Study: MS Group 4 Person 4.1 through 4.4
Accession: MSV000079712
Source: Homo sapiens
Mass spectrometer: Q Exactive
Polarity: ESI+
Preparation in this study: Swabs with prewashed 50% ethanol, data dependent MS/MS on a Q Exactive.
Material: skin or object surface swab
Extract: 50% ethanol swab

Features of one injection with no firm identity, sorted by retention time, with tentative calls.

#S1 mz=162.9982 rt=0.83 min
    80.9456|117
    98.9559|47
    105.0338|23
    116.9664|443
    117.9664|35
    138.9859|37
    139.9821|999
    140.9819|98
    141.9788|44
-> Likely inorganic or metal-containing ion.

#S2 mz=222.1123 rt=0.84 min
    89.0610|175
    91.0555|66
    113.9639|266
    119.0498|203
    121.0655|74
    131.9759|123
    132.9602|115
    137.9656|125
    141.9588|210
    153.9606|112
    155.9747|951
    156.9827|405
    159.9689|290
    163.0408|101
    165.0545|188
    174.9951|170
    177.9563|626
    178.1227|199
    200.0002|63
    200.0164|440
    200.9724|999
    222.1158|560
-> Neutral losses: CO2 to 178.1227. By mass alone: 121.0655 C8H9O+.

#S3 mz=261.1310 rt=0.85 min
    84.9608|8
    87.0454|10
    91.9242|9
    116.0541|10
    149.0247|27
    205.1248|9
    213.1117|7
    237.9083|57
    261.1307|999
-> Ion formula C10H22NaO6+; adduct and structure open. Another ion of the same compound would help confirm this.

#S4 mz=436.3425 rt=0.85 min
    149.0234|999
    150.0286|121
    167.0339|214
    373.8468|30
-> Likely formula C26H42O4 ([M+NH4]+, ion C26H46NO4+). Likely class: Benzene and substituted derivatives.
Structure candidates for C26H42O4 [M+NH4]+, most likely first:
  Dinonyl phthalate, CCCCCCCCCOC(=O)c1ccccc1C(=O)OCCCCCCCCC 10%
  dinonan-2-yl benzene-1,3-dicarboxylate, CCCCCCCC(C)OC(=O)c1cccc(C(=O)OC(C)CCCCCCC)c1 3%
  Di(2,6-dimethyl-4-heptyl) phthalate, CC(C)CC(CC(C)C)OC(=O)c1ccccc1C(=O)OC(CC(C)C)CC(C)C 3%
  something else 84%
Peaks:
  149.0234: C8H5O3+
  167.0339: C8H7O4+

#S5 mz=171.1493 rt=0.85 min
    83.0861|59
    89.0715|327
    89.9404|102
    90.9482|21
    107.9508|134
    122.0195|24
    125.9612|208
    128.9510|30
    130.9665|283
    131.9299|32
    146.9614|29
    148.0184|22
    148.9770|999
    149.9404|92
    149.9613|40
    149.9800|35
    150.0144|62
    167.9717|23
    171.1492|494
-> Best ion formula, uncertain: C9H19N2O+. This spectrum alone may not be enough to confirm it. Much of the strong signal is not assigned to this ion.

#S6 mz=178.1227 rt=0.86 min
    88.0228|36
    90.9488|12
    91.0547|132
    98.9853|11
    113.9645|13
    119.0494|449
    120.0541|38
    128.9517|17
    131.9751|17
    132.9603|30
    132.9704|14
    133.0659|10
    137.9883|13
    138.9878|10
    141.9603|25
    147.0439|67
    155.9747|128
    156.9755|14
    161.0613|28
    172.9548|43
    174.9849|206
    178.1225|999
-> Best ion formula, uncertain: C11H16NO+.
Peaks:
  91.0547: C7H7+
  119.0494: C8H7O+
  178.1225: C11H16NO+ precursor

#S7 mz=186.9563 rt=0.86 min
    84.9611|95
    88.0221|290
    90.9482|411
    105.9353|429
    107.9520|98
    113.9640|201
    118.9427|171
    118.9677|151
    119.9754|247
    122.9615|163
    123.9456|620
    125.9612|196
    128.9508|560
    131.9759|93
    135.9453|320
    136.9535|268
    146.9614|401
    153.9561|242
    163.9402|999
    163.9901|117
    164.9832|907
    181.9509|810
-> Likely inorganic or metal-containing ion.

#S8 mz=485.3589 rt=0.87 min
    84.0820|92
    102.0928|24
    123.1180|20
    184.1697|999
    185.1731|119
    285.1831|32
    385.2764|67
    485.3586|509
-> Likely formula C26H48N2O6 ([M+H]+, ion C26H49N2O6+). This scan alone may not settle the call.
Structure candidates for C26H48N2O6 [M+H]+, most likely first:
  CC1(C)CC(OC(=O)CCC(=O)OC2CC(C)(C)N(CCO)C(C)(C)C2)CC(C)(C)N1CCO 40%
  CCON1C(C)(C)CC(OC(=O)CCC(=O)OC2CC(C)(C)N(OCC)C(C)(C)C2)CC1(C)C 4%
  something else 56%
Peaks:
  84.0820: C5H10N+
  184.1697: C11H22NO+
  385.2764: C25H37O3+
  485.3586: C26H49N2O6+ precursor

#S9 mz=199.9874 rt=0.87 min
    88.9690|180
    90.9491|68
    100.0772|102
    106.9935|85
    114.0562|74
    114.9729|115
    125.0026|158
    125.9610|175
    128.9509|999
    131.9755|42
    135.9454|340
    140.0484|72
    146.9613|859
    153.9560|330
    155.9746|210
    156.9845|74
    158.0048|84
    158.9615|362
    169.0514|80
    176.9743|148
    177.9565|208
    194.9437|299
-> Likely inorganic or metal-containing ion.

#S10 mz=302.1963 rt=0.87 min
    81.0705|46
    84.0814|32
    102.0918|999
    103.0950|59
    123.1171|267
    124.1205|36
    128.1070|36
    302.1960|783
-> Tentatively CC1(C)CC(OC(=O)CCC(=O)O)CC(C)(C)N1CCO (C15H27NO5, [M+H]+).
Structure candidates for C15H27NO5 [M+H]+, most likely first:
  CC1(C)CC(OC(=O)CCC(=O)O)CC(C)(C)N1CCO 66%
  CC1(C)CC(O)CC(C)(C)N1CCOC(=O)CCC(=O)O 5%
  CCON1C(C)(C)CC(OC(=O)CCC(=O)O)CC1(C)C 4%
  CC(O)N1C(C)(C)CC(OC(=O)CCC(=O)O)CC1(C)C 3%
  something else 22%
Peaks:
  81.0705: C6H9+
  102.0918: C5H12NO+
  123.1171: C9H15+
  302.1960: C15H28NO5+ precursor

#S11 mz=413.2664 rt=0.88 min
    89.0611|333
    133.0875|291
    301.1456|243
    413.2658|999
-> Best ion formula, uncertain: C24H38NaO4+. This scan alone may not settle the call.

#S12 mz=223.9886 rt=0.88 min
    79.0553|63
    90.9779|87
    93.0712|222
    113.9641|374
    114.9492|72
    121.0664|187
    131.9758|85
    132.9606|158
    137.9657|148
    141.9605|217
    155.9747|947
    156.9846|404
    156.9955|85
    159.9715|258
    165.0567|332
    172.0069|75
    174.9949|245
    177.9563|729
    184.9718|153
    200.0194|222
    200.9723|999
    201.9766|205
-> Likely inorganic or metal-containing ion.

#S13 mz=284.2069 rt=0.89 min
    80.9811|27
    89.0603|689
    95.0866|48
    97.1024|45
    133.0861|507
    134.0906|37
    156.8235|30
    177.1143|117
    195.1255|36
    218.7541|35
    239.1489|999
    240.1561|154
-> Tentatively 3,6,9,12,15-Pentaoxaheptadecan-1-ol, CCOCCOCCOCCOCCOCCO (C12H26O6, [M+NH4]+). Likely class: Organooxygen compounds.
Structure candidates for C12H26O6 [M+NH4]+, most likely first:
  3,6,9,12,15-Pentaoxaheptadecan-1-ol, CCOCCOCCOCCOCCOCCO 54%
  something else 46%
Peaks:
  89.0603: C4H9O2+
  95.0866: C7H11+
  97.1024: C7H13+
  133.0861: C6H13O3+
  239.1489: C10H23O6+

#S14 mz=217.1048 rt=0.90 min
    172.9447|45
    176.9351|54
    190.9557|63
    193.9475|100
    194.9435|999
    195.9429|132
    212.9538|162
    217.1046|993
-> Likely inorganic or metal-containing ion.

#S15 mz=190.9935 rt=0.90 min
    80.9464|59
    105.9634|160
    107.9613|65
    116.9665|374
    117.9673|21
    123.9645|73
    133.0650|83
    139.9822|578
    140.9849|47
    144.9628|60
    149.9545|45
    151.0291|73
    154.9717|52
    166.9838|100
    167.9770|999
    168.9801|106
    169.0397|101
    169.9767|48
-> Likely inorganic or metal-containing ion.
